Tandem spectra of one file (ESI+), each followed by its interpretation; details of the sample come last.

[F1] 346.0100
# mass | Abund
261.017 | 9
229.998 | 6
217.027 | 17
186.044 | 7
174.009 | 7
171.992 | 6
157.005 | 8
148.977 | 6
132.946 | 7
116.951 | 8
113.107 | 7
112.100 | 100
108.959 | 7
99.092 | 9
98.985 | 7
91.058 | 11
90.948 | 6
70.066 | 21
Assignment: Probably not a sample metabolite as such: iron adduct ion, FeC10H14N2O8+. This scan alone may not settle the call. Elutes at 3.1 min.

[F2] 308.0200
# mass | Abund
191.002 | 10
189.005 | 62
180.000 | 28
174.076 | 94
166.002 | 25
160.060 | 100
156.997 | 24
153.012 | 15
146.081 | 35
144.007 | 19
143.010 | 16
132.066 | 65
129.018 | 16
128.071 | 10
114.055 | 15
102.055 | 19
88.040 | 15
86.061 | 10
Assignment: Fragments with one fitting formula: 128.071 C6H10NO2+, 114.055 C5H8NO2+, 102.055 C4H8NO2+, 88.040 C3H6NO2+, 86.061 C4H8NO+. Elutes at 3.0 min.

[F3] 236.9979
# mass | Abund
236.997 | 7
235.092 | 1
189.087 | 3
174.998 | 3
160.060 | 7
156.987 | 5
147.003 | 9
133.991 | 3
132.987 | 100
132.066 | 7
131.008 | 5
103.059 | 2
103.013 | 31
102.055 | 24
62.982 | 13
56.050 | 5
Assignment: Unassigned. Elutes at 3.4 min.

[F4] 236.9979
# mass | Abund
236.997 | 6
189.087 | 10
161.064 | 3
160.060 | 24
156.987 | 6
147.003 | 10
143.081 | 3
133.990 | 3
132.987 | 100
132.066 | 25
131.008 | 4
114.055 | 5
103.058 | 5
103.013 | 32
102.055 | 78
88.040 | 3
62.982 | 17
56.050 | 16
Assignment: No annotation. Elutes at 3.2 min.

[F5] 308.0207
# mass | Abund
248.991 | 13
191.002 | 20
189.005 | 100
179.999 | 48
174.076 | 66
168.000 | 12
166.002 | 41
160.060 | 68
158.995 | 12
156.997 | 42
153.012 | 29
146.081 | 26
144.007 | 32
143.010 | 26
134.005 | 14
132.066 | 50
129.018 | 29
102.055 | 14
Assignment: Fragments with one fitting formula: 102.055 C4H8NO2+. Elutes at 3.1 min.

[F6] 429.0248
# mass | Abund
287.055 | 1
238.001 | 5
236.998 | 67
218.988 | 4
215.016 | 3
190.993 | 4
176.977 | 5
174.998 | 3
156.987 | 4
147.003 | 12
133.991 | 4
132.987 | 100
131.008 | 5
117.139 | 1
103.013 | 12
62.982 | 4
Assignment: Ranked ion formulas (unconfirmed): C10H18N2NaO11S2+ (75% of fragment height). Elutes at 3.2 min.

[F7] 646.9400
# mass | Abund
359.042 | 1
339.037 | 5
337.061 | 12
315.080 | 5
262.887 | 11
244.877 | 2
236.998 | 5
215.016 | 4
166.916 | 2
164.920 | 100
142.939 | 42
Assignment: Likely inorganic or metal-containing ion. Elutes at 3.3 min.

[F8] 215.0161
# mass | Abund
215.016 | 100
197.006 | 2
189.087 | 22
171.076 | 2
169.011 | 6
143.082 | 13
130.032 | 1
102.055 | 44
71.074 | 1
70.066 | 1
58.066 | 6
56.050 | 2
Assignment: The ion is C6H8NaO7+. Another ion of the same compound would help confirm this. Elutes at 3.4 min.

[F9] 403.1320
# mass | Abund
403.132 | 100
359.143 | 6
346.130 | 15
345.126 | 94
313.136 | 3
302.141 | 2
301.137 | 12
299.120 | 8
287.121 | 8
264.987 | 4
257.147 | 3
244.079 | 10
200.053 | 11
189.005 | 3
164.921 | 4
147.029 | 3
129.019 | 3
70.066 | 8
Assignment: Tentatively EGTA, O=C(O)CN(CCOCCOCCN(CC(=O)O)CC(=O)O)CC(=O)O (C14H24N2O10, [M+Na]+). Elutes at 3.3 min.

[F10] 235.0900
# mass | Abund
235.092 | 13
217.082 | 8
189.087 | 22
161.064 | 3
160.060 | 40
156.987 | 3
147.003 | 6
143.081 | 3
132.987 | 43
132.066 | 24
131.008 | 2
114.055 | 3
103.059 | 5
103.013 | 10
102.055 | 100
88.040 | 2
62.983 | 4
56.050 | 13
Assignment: Unassigned. Elutes at 3.2 min.

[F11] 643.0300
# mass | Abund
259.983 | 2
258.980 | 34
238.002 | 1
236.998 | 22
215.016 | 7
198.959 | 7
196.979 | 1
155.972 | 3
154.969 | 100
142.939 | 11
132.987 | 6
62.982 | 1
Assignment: Likely inorganic or metal-containing ion. Elutes at 3.0 min.

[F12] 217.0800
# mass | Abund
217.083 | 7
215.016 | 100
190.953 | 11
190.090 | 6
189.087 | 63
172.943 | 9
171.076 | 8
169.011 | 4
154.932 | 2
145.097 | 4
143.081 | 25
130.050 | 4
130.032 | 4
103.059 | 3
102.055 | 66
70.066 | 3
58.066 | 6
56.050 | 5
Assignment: Losses from the precursor: CO to 189.087, C2H2O3 to 143.081. Fragments with one fitting formula: 102.055 C4H8NO2+. Elutes at 3.4 min.

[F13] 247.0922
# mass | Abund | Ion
188.079 | 4 | 
173.021 | 8 | C5H5N2O5+ (loss of C4H10O)
161.064 | 4 | 
161.012 | 3 | 
160.060 | 77 | C6H10NO4+ (loss of C3H5NO2)
143.027 | 4 | 
133.069 | 3 | 
132.066 | 81 | C5H10NO3+
116.071 | 100 | C5H10NO2+
114.055 | 14 | C5H8NO2+
102.055 | 10 | C4H8NO2+
98.985 | 36 | 
88.076 | 3 | 
88.040 | 7 | C3H6NO2+
86.061 | 7 | C4H8NO+
74.061 | 4 | 
70.066 | 5 | C4H8N+
56.050 | 2 | 
Assignment: Tentative composition C9H15N2O6+. Elutes at 3.4 min.

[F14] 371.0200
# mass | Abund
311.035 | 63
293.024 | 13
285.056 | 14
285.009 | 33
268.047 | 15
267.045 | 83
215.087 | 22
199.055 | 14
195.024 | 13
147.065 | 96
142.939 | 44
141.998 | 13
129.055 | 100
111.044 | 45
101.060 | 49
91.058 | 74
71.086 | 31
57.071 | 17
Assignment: Fragments with one fitting formula: 129.055 C6H9O3+, 111.044 C6H7O2+, 101.060 C5H9O2+, 71.086 C5H11+. Elutes at 3.4 min.

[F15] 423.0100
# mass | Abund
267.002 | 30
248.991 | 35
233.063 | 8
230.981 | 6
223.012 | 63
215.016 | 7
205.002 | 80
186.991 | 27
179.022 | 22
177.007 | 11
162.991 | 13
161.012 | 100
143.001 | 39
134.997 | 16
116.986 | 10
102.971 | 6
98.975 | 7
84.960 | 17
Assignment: Likely metal adduct ion. Elutes at 3.1 min.

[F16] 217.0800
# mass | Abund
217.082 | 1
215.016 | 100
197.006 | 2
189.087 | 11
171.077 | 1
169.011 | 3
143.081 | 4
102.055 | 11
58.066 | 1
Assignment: Losses from the precursor: CO to 189.087. Fragments with one fitting formula: 102.055 C4H8NO2+. Elutes at 3.1 min.

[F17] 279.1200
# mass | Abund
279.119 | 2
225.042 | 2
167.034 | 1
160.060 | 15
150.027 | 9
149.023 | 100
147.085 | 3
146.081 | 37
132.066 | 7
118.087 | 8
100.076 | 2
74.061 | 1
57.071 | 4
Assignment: Fragments with one fitting formula: 132.066 C5H10NO3+, 118.087 C5H12NO2+. Elutes at 3.5 min.

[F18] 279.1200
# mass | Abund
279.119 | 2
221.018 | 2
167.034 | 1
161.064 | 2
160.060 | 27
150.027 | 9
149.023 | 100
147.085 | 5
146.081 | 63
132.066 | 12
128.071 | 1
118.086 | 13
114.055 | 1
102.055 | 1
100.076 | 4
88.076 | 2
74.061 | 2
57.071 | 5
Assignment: Fragments with one fitting formula: 132.066 C5H10NO3+, 118.086 C5H12NO2+. Elutes at 3.1 min.

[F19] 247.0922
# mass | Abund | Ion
161.064 | 3 | 
161.012 | 1 | 
160.060 | 29 | C6H10NO4+ (loss of C3H5NO2)
133.069 | 2 | 
132.066 | 26 | C5H10NO3+
117.074 | 6 | 
116.071 | 100 | C5H10NO2+
114.055 | 4 | 
102.055 | 2 | 
98.985 | 8 | 
88.076 | 3 | 
88.040 | 2 | 
86.061 | 2 | 
74.061 | 1 | 
70.066 | 3 | 
Assignment: Tentative composition C9H15N2O6+. Elutes at 3.5 min.

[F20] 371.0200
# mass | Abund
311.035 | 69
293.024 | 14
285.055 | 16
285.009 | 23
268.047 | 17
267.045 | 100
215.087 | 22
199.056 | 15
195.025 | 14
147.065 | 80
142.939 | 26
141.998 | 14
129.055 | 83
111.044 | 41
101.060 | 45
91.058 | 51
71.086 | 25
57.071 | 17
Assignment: Fragments with one fitting formula: 129.055 C6H9O3+, 111.044 C6H7O2+, 101.060 C5H9O2+, 71.086 C5H11+. Elutes at 3.2 min.

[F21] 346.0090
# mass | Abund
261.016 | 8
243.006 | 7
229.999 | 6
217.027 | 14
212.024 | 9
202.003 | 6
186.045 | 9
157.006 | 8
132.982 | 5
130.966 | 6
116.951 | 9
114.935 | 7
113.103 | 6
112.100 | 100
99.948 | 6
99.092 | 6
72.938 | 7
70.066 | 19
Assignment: Probably not a sample metabolite as such: iron adduct ion, FeC10H14N2O8+. Elutes at 3.4 min.

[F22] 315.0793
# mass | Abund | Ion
315.079 | 100 | C10H16N2NaO8+ precursor
289.062 | 5 | 
258.076 | 3 | 
257.074 | 16 | 
239.064 | 3 | 
238.231 | 1 | 
231.056 | 1 | 
185.034 | 1 | 
183.046 | 3 | 
182.042 | 30 | C6H9NNaO4+
154.011 | 1 | C4H5NNaO4+
138.053 | 2 | C5H9NNaO2+
136.036 | 1 | 
125.105 | 1 | 
124.037 | 1 | 
113.109 | 1 | 
92.044 | 1 | 
72.081 | 2 | C4H10N+
Assignment: [M+Na]+ of C10H16N2O8, probably EDTA, O=C(O)CN(CCN(CC(=O)O)CC(=O)O)CC(=O)O. Class: Carboxylic acids and derivatives. Another ion of the same compound would help confirm this. Elutes at 3.2 min.

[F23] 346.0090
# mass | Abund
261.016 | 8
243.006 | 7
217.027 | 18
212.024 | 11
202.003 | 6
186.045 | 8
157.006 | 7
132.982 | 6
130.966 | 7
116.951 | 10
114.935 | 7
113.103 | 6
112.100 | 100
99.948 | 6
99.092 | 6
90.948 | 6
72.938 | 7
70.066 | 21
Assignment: Probably not a sample metabolite as such: iron adduct ion, FeC10H14N2O8+. Elutes at 3.5 min.

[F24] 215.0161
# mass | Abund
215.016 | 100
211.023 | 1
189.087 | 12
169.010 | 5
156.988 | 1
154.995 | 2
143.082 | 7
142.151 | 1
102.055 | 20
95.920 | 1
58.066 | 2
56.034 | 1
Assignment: The ion is C6H8NaO7+. Another ion of the same compound would help confirm this. Elutes at 3.2 min.

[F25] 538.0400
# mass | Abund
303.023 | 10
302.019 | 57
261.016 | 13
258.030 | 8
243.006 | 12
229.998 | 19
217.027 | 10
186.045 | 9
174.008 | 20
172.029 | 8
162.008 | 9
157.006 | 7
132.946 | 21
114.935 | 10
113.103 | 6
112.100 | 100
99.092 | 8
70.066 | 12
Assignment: Fragments with one fitting formula: 99.092 C5H11N2+, 70.066 C4H8N+. Elutes at 3.5 min.

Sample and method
Source: Theonella swinhoei
Mass spectrometer: Q Exactive
Preparation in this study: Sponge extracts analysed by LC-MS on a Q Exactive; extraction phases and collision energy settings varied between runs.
Project: Theonella swinhoei (white chemotype)
